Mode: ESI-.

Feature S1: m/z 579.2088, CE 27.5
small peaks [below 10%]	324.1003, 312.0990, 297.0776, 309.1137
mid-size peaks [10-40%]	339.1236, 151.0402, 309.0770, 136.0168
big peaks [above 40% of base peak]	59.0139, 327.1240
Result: [M+CH3COO]- of C26H32O11; probably Dehydrodiconiferyl alcohol 4-O-beta-D-glucopyranoside, COc1cc(C2Oc3c(OC)cc(C=CCO)cc3C2CO)ccc1OC1OC(CO)C(O)C(O)C1O or a near isomer. Class: 2-arylbenzofuran flavonoids.
Peak formulas, by exact mass: 59.0139 C2H3O2-; 136.0168 C7H4O3-•; 151.0402 C8H7O3-; 297.0776 C17H13O5-; 309.0770 C18H13O5-; 309.1137 C19H17O4-; 324.1003 C19H16O5-•; 327.1240 C19H19O5-; 339.1236 C20H19O5-
Ranked candidates for C26H32O11 [M+CH3COO]-: 0.35 Dehydrodiconiferyl alcohol 4-O-beta-D-glucopyranoside, COc1cc(C2Oc3c(OC)cc(C=CCO)cc3C2CO)ccc1OC1OC(CO)C(O)C(O)C1O; 0.10 COc1cc(C2Oc3c(OC)cc(C=CCO)cc3C2COC2OC(CO)C(O)C(O)C2O)ccc1O; 0.10 COc1cc(C2Oc3c(OC)cc(C=CCOC4OC(CO)C(O)C(O)C4O)cc3C2CO)ccc1O; 0.04 COc1cc(C2Oc3c(OC)cc(C4(O)CC4)cc3C2CO)ccc1OC1OC(CO)C(O)C(O)C1O; 0.41 other

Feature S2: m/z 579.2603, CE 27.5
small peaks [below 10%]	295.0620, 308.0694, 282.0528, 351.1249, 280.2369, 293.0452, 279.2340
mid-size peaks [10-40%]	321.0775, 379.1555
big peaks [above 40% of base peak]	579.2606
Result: Tentative composition C33H39O9-.
Peak formulas, by exact mass: 279.2340 C18H31O2-; 282.0528 C16H10O5-•; 293.0452 C17H9O5-; 295.0620 C17H11O5-; 308.0694 C18H12O5-•; 321.0775 C19H13O5-; 351.1249 C21H19O5-; 379.1555 C23H23O5-; 579.2606 C33H39O9- precursor

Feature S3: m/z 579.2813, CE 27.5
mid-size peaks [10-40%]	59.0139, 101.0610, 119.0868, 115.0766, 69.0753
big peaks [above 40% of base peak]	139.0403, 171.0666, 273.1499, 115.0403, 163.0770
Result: Tentative composition C30H43O11-.
Peak formulas, by exact mass: 59.0139 C2H3O2-; 101.0610 C5H9O2-; 115.0403 C5H7O3-; 115.0766 C6H11O2-; 119.0868 C9H11-; 139.0403 C7H7O3-; 163.0770 C10H11O2-; 171.0666 C8H11O4-; 273.1499 C17H21O3-

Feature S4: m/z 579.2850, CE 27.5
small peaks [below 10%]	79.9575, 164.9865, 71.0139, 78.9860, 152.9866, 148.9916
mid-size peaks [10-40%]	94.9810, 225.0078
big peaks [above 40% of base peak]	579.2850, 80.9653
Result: Likely the lipid SQMG 18:2 (C27H48O11S, [M-H]-).
Peak formulas, by exact mass: 71.0139 C3H3O2-; 78.9860 CH3O2S-; 80.9653 HO3S-; 94.9810 CH3O3S-; 148.9916 C4H5O4S-; 152.9866 C3H5O5S-; 164.9865 C4H5O5S-; 225.0078 C6H9O7S-; 579.2850 C27H47O11S- precursor

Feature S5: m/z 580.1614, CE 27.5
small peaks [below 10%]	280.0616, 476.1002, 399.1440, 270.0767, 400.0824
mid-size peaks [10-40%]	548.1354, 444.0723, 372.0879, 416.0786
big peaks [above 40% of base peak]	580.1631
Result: Neutral losses: CH4O to 548.1354. Tentative formulas, best first: C25H30N3O11S- 0.12. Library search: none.

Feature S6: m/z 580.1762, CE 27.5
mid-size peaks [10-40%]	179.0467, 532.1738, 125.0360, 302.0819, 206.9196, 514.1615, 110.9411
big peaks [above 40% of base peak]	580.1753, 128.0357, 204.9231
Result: Tentative composition C29H30N3O8S-. Class: Carboxylic acids and derivatives.
Peak formulas, by exact mass: 125.0360 C5H5N2O2-; 128.0357 C5H6NO3-; 179.0467 C8H7N2O3-; 514.1615 C28H24N3O7- (loss of CH6OS); 532.1738 C28H26N3O8- (loss of CH4S); 580.1753 C29H30N3O8S- precursor

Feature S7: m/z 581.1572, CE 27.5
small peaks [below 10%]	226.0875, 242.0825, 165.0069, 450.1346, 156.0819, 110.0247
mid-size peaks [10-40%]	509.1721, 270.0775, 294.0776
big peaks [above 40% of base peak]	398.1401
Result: By mass alone: 156.0819 C11H10N-, 110.0247 C5H4NO2-. Tentative formulas, best first: C32H25N2O9- 0.30. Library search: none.

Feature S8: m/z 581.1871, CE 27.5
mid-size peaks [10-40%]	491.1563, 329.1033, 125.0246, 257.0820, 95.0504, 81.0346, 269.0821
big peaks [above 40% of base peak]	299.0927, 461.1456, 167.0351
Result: Tentatively O=C(CCc1ccccc1)c1c(OC2OC(CO)C(O)C(O)C2O)cc(O)c(C2OC(CO)C(O)C(O)C2O)c1O or a related isomer (C27H34O14, [M-H]-).
Peak formulas, by exact mass: 81.0346 C5H5O-; 95.0504 C6H7O-; 125.0246 C6H5O3-; 167.0351 C8H7O4-; 257.0820 C15H13O4-; 269.0821 C16H13O4-; 299.0927 C17H15O5-; 329.1033 C18H17O6-; 461.1456 C23H25O10-; 491.1563 C24H27O11- (loss of C3H6O3)
Ranked candidates for C27H34O14 [M-H]-: 0.15 O=C(CCc1ccccc1)c1c(OC2OC(CO)C(O)C(O)C2O)cc(O)c(C2OC(CO)C(O)C(O)C2O)c1O; 0.85 other

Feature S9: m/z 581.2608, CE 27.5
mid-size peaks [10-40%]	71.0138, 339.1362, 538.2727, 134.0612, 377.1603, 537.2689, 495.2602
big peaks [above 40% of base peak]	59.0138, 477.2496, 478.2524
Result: Tentative composition C29H41O12-.
Peak formulas, by exact mass: 59.0138 C2H3O2-; 71.0138 C3H3O2-; 377.1603 C20H25O7-; 477.2496 C26H37O8-; 495.2602 C26H39O9- (loss of C3H2O3)

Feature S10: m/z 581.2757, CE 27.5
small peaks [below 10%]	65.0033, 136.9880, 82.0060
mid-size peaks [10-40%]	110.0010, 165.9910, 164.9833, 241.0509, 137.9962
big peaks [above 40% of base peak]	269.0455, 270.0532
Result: Tentative formulas, best first: C27H42N4O8P- 0.10. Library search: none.

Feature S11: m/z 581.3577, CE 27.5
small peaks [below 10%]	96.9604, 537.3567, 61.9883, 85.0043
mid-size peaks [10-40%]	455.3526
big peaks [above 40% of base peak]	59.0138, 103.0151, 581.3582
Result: By mass alone: 59.0138 C2H3O2-. Tentative formulas, best first: C27H54N2O9P- 0.09. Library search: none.

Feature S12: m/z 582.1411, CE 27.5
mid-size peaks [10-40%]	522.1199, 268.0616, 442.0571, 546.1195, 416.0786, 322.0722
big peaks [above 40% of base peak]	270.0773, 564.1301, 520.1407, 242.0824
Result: Neutral losses: H2O to 564.1301, 2 H2O to 546.1195, C2H4O2 to 522.1199. Tentative formulas, best first: C32H24NO10- 0.89. If right, neutral C32H25NO10, [M-H]-. Under C32H24NO10-: fragment formulas: 564.1301 C32H22NO9-, 546.1195 C32H20NO8-, 522.1199 C30H20NO8-, 520.1407 C31H22NO7-, 416.0786 C23H14NO7-, 322.0722 C18H12NO5-, 270.0773 C15H12NO4-, 268.0616 C15H10NO4-, 242.0824 C14H12NO3-. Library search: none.

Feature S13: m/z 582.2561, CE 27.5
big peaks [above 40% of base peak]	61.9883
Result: Tentative formulas, best first: C28H40NO12- 0.68. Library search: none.

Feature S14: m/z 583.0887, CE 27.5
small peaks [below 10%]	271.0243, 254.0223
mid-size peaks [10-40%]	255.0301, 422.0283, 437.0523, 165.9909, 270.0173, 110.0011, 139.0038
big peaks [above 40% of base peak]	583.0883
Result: Tentative composition C31H19O12-.
Peak formulas, by exact mass: 437.0523 C22H13O10-; 583.0883 C31H19O12- precursor

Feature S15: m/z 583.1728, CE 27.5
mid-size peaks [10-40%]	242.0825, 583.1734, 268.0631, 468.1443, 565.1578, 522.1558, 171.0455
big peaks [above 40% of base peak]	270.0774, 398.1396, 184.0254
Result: Tentative formulas, best first: C32H27N2O9- 0.34. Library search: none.

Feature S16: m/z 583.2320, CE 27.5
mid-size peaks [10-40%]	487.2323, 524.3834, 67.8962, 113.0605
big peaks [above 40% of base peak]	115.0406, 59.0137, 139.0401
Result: Tentative composition C29H40ClO10-.
Peak formulas, by exact mass: 59.0137 C2H3O2-; 113.0605 C6H9O2-; 115.0406 C5H7O3-; 139.0401 C7H7O3-

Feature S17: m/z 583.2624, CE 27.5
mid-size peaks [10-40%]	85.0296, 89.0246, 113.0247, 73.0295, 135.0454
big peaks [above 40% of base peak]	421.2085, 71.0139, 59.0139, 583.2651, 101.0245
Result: Tentative formulas, best first: C25H43O15- 0.53. Under C25H43O15-: assigned ions: 421.2085 C19H33O10-, 135.0454 C8H7O2-, 113.0247 C5H5O3-, 101.0245 C4H5O3-, 89.0246 C3H5O3-, 85.0296 C4H5O2-, 73.0295 C3H5O2-, 71.0139 C3H3O2-, 59.0139 C2H3O2-. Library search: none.

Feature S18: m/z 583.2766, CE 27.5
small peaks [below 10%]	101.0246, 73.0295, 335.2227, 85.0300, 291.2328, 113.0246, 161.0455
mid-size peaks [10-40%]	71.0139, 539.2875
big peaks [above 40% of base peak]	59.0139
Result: Likely formula C29H44O12 ([M-H]-, ion C29H43O12-).
Peak formulas, by exact mass: 59.0139 C2H3O2-; 71.0139 C3H3O2-; 73.0295 C3H5O2-; 85.0300 C4H5O2-; 101.0246 C4H5O3-; 113.0246 C5H5O3-; 161.0455 C6H9O5-; 291.2328 C19H31O2-; 335.2227 C20H31O4-; 539.2875 C28H43O10- (loss of CO2)

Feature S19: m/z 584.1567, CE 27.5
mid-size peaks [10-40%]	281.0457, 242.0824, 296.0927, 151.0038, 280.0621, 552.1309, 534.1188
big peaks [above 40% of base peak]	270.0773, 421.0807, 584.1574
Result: Neutral losses: CH4O to 552.1309. Tentative formulas, best first: C32H26NO10- 0.77. Under C32H26NO10-: peaks explained: 552.1309 C31H22NO9-, 534.1188 C31H20NO8-, 296.0927 C17H14NO4-, 281.0457 C16H9O5-, 280.0621 C16H10NO4-, 270.0773 C15H12NO4-, 242.0824 C14H12NO3-. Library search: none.

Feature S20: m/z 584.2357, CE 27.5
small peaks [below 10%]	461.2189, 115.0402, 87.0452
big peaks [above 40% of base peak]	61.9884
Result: Tentative formulas, best first: C27H38NO13- 0.88. Under C27H38NO13-: peaks explained: 461.2189 C25H33O8-, 115.0402 C5H7O3-. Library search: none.

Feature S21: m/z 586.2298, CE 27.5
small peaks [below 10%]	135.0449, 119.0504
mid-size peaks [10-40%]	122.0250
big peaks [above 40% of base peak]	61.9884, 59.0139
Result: Tentative formulas, best first: C30H36NO11- 0.86. Under C30H36NO11-: assigned ions: 135.0449 C8H7O2-, 122.0250 C6H4NO2-, 59.0139 C2H3O2-. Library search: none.

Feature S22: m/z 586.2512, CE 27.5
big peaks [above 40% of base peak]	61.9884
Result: Tentative composition C27H40NO13-.

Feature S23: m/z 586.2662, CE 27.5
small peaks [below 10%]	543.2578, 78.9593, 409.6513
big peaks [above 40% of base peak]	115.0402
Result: Tentative composition C31H40NO10-.
Peak formulas, by exact mass: 115.0402 C5H7O3-

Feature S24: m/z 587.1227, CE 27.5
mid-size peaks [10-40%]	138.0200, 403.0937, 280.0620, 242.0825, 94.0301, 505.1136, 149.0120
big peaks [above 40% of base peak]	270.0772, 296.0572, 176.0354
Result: By mass alone: 94.0301 C5H4NO-. No formula scored well. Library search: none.

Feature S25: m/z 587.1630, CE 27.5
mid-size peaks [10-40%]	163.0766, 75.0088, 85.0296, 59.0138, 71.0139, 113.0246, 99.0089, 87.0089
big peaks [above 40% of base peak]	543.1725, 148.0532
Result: Neutral losses: CO2 to 543.1725. Tentative formulas, best first: C25H31O16- 0.75. If right, neutral C25H32O16, [M-H]-. Under C25H31O16-: fragments: 543.1725 C24H31O14-, 163.0766 C10H11O2-, 113.0246 C5H5O3-, 99.0089 C4H3O3-, 87.0089 C3H3O3-, 85.0296 C4H5O2-, 75.0088 C2H3O3-, 71.0139 C3H3O2-, 59.0138 C2H3O2-. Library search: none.

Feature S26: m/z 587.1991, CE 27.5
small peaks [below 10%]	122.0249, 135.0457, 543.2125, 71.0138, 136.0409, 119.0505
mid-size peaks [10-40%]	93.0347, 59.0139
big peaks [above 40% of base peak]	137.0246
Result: Tentative composition C26H35O15-.
Peak formulas, by exact mass: 59.0139 C2H3O2-; 71.0138 C3H3O2-; 93.0347 C6H5O-; 135.0457 C8H7O2-; 137.0246 C7H5O3-

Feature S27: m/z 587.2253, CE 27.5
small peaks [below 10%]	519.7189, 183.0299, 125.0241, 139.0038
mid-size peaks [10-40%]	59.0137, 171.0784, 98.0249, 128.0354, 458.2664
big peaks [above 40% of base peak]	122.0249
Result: By mass alone: 128.0354 C5H6NO3-, 98.0249 C4H4NO2-, 59.0137 C2H3O2-. No formula scored well. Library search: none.

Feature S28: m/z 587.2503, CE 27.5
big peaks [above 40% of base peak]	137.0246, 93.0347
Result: Likely formula C31H40O11 ([M-H]-, ion C31H39O11-).
Peak formulas, by exact mass: 93.0347 C6H5O-; 137.0246 C7H5O3-

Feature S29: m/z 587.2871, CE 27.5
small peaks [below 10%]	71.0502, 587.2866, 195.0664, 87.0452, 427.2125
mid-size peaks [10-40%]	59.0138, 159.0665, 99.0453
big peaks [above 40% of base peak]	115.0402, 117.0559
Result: Likely formula C32H44O10 ([M-H]-, ion C32H43O10-).
Peak formulas, by exact mass: 59.0138 C2H3O2-; 71.0502 C4H7O-; 87.0452 C4H7O2-; 99.0453 C5H7O2-; 115.0402 C5H7O3-; 117.0559 C5H9O3-; 159.0665 C7H11O4-; 195.0664 C10H11O4-; 427.2125 C25H31O6-; 587.2866 C32H43O10- precursor

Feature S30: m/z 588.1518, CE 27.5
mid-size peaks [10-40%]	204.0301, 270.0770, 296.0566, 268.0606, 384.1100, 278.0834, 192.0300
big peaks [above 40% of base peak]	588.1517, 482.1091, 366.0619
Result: No formula scored well. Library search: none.

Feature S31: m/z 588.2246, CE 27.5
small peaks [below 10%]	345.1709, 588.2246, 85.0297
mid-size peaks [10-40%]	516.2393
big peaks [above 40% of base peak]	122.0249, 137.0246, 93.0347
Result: Likely formula C33H35NO9 ([M-H]-, ion C33H34NO9-).
Peak formulas, by exact mass: 93.0347 C6H5O-; 122.0249 C6H4NO2-; 137.0246 C7H5O3-; 345.1709 C20H25O5-; 516.2393 C31H34NO6- (loss of C2O3); 588.2246 C33H34NO9- precursor

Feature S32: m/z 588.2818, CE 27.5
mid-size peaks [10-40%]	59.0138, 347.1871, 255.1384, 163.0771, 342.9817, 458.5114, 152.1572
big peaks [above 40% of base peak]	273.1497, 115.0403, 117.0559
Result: Tentative formulas, best first: C31H42NO10- 0.85. If right, neutral C31H43NO10, [M-H]-. Under C31H42NO10-: fragments: 347.1871 C20H27O5-, 273.1497 C17H21O3-, 163.0771 C10H11O2-, 117.0559 C5H9O3-, 115.0403 C5H7O3-, 59.0138 C2H3O2-. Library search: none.

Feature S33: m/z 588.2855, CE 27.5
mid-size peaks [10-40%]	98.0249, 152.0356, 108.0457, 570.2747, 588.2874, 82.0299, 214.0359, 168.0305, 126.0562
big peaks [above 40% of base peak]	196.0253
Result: Neutral losses: H2O to 570.2747. Tentative formulas, best first: C28H48NO8P2- 0.73; C28H46NO10S- 0.21. If right, neutral C28H49NO8P2, [M-H]-. Under C28H48NO8P2-: main product ions: 570.2747 C28H46NO7P2-, 196.0253 C8H6NO5-, 168.0305 C7H6NO4-, 152.0356 C7H6NO3-, 126.0562 C6H8NO2-, 108.0457 C6H6NO-, 98.0249 C4H4NO2-, 82.0299 C4H4NO-. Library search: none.

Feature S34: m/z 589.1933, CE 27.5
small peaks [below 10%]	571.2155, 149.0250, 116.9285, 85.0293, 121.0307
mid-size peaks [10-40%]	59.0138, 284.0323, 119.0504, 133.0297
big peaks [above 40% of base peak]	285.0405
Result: By mass alone: 85.0293 C4H5O2-, 59.0138 C2H3O2-. No formula scored well. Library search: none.

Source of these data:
Species named by the depositors: Scutellaria barbata
Instrument: Q Exactive
Data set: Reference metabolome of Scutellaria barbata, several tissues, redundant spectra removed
